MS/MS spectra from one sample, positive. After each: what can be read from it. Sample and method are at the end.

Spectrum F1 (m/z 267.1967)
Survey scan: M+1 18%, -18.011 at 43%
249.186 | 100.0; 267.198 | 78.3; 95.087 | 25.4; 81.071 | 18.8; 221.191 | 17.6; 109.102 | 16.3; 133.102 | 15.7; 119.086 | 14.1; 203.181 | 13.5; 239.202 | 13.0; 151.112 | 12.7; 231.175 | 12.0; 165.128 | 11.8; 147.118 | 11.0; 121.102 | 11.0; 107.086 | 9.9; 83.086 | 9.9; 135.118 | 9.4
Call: The ion is C16H27O3+. (p = 1.00). RT 221 s. Energy setting: 25.
Assigned peaks: 81.071 = C6H9+; 83.086 = C6H11+; 95.087 = C7H11+; 107.086 = C8H11+; 109.102 = C8H13+; 119.086 = C9H11+; 133.102 = C10H13+; 135.118 = C10H15+; 147.118 = C11H15+; 151.112 = C10H15O+; 165.128 = C11H17O+; 203.181 = C15H23+; 221.191 = C15H25O+; 267.198 = C16H27O3+ (precursor)

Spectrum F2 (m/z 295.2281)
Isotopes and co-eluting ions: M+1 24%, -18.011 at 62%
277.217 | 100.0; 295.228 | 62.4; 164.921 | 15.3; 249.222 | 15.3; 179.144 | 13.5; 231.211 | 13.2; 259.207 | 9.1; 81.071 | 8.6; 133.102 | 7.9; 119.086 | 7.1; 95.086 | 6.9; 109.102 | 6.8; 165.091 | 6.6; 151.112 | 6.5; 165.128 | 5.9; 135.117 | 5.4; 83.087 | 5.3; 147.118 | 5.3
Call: Likely formula C18H30O3 ([M+H]+, ion C18H31O3+). RT 222 s. Energy setting: 25.

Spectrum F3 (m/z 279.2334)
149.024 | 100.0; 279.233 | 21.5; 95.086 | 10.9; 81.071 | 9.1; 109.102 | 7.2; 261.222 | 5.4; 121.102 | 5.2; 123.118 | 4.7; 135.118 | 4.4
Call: The ion is C18H31O2+. Some main peaks are unassigned, so the spectrum may be mixed. The spectrum may be mixed. RT 222 s. Energy setting: 25.

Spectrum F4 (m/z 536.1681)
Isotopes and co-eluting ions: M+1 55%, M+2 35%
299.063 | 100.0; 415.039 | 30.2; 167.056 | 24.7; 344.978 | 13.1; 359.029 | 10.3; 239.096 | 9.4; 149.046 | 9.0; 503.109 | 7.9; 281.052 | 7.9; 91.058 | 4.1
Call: Reads as siloxane background ion. (p = 0.95). RT 222 s. Energy setting: 25.

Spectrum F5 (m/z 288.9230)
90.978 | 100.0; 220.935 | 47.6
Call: Reads as inorganic or metal-containing ion. (p = 0.65). RT 223 s. Energy setting: 25.

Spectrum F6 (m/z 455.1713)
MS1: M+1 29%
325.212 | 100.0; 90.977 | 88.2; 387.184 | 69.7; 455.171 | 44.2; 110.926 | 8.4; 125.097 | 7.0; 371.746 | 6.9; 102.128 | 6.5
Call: Small ions: 125.097 C8H13O+, 102.128 C6H16N+. RT 223 s. Energy setting: 25.

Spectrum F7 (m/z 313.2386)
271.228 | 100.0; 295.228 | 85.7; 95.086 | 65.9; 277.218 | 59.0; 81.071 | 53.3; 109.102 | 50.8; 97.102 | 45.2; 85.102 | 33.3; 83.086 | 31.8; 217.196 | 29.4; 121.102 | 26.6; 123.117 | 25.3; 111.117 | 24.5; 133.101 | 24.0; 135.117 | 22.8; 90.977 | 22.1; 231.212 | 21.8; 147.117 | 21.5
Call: The ion is C18H33O4+. (p = 0.98) The spectrum may be mixed. RT 223 s. Energy setting: 25.
Assigned peaks: 81.071 = C6H9+; 83.086 = C6H11+; 85.102 = C6H13+; 95.086 = C7H11+; 97.102 = C7H13+; 109.102 = C8H13+; 111.117 = C8H15+; 123.117 = C9H15+; 133.101 = C10H13+; 135.117 = C10H15+; 147.117 = C11H15+; 231.212 = C17H27+; 277.218 = C18H29O2+; 295.228 = C18H31O3+

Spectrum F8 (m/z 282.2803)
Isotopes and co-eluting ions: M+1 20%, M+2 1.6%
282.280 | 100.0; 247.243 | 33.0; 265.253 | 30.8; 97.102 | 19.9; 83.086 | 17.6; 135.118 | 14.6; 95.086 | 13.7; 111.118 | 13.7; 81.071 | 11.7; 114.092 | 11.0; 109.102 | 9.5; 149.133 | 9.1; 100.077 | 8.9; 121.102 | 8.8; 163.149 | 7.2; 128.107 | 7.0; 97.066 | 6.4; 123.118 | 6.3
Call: The ion is C18H36NO+. Class: Fatty Acyls. (p = 1.00). RT 223 s. Energy setting: 25.
Assigned peaks: 81.071 = C6H9+; 83.086 = C6H11+; 95.086 = C7H11+; 97.066 = C6H9O+; 97.102 = C7H13+; 100.077 = C5H10NO+; 109.102 = C8H13+; 111.118 = C8H15+; 114.092 = C6H12NO+; 123.118 = C9H15+; 128.107 = C7H14NO+; 135.118 = C10H15+; 149.133 = C11H17+; 282.280 = C18H36NO+ (precursor)

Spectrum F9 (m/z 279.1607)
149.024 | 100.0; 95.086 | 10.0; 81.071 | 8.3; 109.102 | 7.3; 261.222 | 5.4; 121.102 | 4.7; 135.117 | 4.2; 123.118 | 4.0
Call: Likely formula C16H22O4 ([M+H]+, ion C16H23O4+). Class: Benzene and substituted derivatives. (p = 0.96) The spectrum may be mixed. RT 223 s. Energy setting: 25.
Assigned peaks: 81.071 = C6H9+; 95.086 = C7H11+; 109.102 = C8H13+; 123.118 = C9H15+; 135.117 = C10H15+; 149.024 = C8H5O3+
Structure candidates for C16H22O4 [M+H]+, most likely first: Dibutyl phthalate, CCCCOC(=O)c1ccccc1C(=O)OCCCC 30%; Diisobutyl phthalate, CC(C)COC(=O)c1ccccc1C(=O)OCC(C)C 6%; not listed 64%

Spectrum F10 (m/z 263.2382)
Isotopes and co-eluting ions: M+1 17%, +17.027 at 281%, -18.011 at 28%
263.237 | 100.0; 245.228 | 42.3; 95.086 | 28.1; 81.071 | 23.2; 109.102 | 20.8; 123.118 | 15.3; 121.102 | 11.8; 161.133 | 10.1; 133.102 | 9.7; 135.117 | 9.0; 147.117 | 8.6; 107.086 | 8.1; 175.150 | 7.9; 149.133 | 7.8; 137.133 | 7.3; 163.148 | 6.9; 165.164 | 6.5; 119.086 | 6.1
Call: Precursor loses H2O to 245.228. Ranked ion formulas (unconfirmed): C18H31O+ 0.96. If C18H31O+: assigned ions: 245.228 C18H29+, 175.150 C13H19+, 165.164 C12H21+, 149.133 C11H17+, 147.117 C11H15+, 137.133 C10H17+, 135.117 C10H15+, 133.102 C10H13+, 123.118 C9H15+, 119.086 C9H11+, 109.102 C8H13+, 107.086 C8H11+, 95.086 C7H11+, 81.071 C6H9+. RT 223 s. Energy setting: 25.

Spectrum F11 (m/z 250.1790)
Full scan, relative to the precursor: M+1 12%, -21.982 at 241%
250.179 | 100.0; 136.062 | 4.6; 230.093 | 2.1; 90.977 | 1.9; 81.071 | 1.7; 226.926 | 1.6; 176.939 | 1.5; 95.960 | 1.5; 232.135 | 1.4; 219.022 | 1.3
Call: The ion is C13H25NNaO2+. This ion alone may not settle the call. RT 224 s. Energy setting: 25.

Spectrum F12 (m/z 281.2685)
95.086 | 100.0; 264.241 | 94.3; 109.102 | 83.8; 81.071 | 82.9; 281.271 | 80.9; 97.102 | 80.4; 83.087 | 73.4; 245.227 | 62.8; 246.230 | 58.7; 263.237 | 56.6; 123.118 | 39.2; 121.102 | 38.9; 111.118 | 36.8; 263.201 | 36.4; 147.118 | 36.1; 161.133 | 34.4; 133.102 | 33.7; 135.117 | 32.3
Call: The ion is C18H34NO+. The selected precursor is its M+1 isotope peak. (p = 0.98) The spectrum may be mixed. RT 224 s. Energy setting: 25.

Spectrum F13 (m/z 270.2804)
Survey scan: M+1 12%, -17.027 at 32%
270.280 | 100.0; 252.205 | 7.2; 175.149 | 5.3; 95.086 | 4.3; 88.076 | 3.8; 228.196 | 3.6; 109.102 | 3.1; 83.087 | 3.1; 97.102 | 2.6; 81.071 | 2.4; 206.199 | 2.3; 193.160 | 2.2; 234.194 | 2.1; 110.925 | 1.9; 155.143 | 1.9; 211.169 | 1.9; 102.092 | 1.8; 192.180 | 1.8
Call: Best ion formula, uncertain: C17H36NO+. This spectrum alone may not be enough to confirm it. RT 224 s. Energy setting: 25.

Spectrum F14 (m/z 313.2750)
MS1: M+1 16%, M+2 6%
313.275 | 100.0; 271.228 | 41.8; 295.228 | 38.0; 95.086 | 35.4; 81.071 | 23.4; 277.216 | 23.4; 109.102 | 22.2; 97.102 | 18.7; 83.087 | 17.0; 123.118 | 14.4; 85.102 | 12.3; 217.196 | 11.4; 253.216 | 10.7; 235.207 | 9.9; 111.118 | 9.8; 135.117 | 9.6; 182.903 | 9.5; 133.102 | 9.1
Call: The ion is C19H37O3+. Possibly formed in the source. (p = 0.99). RT 225 s. Energy setting: 25.
Assigned peaks: 81.071 = C6H9+; 83.087 = C6H11+; 85.102 = C6H13+; 95.086 = C7H11+; 97.102 = C7H13+; 109.102 = C8H13+; 111.118 = C8H15+; 123.118 = C9H15+; 133.102 = C10H13+; 135.117 = C10H15+; 217.196 = C16H25+; 235.207 = C16H27O+; 313.275 = C19H37O3+ (precursor)

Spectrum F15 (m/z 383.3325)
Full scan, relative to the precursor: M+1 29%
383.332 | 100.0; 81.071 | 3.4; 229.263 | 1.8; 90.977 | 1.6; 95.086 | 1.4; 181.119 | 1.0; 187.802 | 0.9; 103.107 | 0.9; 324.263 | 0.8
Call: Best ion formula, uncertain: C27H43O+. RT 225 s. Energy setting: 25.

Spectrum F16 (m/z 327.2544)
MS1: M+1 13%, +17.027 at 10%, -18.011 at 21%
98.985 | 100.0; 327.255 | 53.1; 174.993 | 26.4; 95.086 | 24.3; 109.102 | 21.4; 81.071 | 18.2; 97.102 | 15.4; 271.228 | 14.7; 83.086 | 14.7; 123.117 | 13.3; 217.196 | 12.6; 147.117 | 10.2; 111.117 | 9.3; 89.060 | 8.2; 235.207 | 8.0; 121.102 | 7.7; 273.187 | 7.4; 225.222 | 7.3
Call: The ion is C19H35O4+. A better scan would help confirm this. RT 225 s. Energy setting: 25.

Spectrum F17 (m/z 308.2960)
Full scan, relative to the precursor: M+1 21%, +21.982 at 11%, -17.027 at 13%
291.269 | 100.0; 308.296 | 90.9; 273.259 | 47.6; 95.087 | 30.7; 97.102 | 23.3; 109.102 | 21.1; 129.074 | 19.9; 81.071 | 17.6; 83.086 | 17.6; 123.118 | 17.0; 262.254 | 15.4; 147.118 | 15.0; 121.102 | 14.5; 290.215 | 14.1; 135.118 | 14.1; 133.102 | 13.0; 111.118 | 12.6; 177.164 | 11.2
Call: The ion is C20H38NO+. (p = 0.99). RT 225 s. Energy setting: 25.
Assigned peaks: 81.071 = C6H9+; 83.086 = C6H11+; 95.087 = C7H11+; 97.102 = C7H13+; 109.102 = C8H13+; 111.118 = C8H15+; 123.118 = C9H15+; 133.102 = C10H13+; 135.118 = C10H15+; 147.118 = C11H15+; 177.164 = C13H21+; 273.259 = C20H33+; 308.296 = C20H38NO+ (precursor)

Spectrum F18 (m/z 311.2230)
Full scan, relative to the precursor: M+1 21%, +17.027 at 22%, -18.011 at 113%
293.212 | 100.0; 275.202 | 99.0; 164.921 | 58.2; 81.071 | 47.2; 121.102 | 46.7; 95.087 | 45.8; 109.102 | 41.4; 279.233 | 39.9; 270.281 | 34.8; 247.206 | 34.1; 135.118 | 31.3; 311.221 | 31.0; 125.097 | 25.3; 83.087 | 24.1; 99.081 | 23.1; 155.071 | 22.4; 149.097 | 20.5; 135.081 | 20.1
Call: The ion is C18H31O4+. (p = 0.97). RT 226 s. Energy setting: 25.
Assigned peaks: 81.071 = C6H9+; 83.087 = C6H11+; 95.087 = C7H11+; 99.081 = C6H11O+; 109.102 = C8H13+; 125.097 = C8H13O+; 135.081 = C9H11O+; 135.118 = C10H15+; 149.097 = C10H13O+; 155.071 = C8H11O3+; 275.202 = C18H27O2+; 311.221 = C18H31O4+ (precursor)

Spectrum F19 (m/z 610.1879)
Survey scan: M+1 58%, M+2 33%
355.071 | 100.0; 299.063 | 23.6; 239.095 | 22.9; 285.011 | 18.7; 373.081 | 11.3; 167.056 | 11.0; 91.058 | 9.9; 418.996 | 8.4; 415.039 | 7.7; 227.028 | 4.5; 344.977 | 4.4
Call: Reads as siloxane background ion. (p = 0.95). RT 226 s. Energy setting: 25.

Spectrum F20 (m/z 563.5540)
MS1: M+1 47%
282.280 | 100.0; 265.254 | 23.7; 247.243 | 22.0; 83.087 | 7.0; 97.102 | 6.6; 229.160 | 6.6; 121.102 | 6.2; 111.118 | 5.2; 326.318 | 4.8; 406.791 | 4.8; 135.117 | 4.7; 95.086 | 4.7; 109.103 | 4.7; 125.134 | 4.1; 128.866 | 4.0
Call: The ion is C36H71N2O2+. RT 226 s. Energy setting: 25.

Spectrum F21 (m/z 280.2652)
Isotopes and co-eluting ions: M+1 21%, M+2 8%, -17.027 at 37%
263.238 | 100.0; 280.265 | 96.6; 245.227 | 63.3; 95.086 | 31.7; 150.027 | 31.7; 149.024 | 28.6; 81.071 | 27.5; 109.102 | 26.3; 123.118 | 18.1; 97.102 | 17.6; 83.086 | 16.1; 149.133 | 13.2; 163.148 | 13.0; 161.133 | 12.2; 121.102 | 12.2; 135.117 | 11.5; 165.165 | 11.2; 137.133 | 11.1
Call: The ion is C18H34NO+. RT 227 s. Energy setting: 25.

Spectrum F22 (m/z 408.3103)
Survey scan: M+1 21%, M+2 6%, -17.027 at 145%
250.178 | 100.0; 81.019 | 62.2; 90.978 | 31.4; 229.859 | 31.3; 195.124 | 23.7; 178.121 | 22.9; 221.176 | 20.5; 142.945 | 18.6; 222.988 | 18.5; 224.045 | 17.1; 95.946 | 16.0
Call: Best ion formula, uncertain: C22H43NNaO4+. This ion alone may not settle the call. RT 228 s. Energy setting: 25.

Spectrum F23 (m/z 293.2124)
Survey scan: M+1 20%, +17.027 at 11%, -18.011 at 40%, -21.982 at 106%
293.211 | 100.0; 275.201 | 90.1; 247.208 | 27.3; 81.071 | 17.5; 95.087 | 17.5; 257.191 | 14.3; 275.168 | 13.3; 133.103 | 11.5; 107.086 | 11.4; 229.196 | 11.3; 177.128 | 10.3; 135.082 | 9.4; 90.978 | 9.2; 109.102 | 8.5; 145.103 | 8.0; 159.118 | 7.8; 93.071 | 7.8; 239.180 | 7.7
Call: Precursor loses CH2O2 to 247.208, CH2O2 + H2O to 229.196. Small ions: 159.118 C12H15+, 145.103 C11H13+, 135.082 C9H11O+, 133.103 C10H13+, 109.102 C8H13+, 107.086 C8H11+, 95.087 C7H11+, 93.071 C7H9+, 81.071 C6H9+. RT 228 s. Energy setting: 25.

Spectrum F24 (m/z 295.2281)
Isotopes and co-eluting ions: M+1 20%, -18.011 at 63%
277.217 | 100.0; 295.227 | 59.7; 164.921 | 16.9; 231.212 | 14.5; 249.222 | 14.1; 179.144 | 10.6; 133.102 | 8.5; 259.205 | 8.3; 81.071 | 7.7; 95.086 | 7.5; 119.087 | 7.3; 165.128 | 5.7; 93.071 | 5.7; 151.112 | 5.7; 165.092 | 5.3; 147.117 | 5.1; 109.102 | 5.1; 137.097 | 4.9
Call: Precursor loses CH2O2 + H2O to 231.212. Small ions: 147.117 C11H15+, 133.102 C10H13+, 119.087 C9H11+, 109.102 C8H13+, 95.086 C7H11+, 93.071 C7H9+, 81.071 C6H9+. RT 229 s. Energy setting: 25.

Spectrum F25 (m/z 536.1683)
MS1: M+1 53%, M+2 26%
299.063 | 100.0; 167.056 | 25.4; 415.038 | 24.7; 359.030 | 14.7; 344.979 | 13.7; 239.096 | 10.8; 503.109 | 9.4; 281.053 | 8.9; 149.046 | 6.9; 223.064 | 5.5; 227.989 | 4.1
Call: Reads as siloxane background ion. (p = 0.95). RT 229 s. Energy setting: 25.

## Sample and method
MS platform: Thermo Q Exactive Plus Orbitrap
Run type: pooled QC
Method: positive mode, reversed phase C18
Sample: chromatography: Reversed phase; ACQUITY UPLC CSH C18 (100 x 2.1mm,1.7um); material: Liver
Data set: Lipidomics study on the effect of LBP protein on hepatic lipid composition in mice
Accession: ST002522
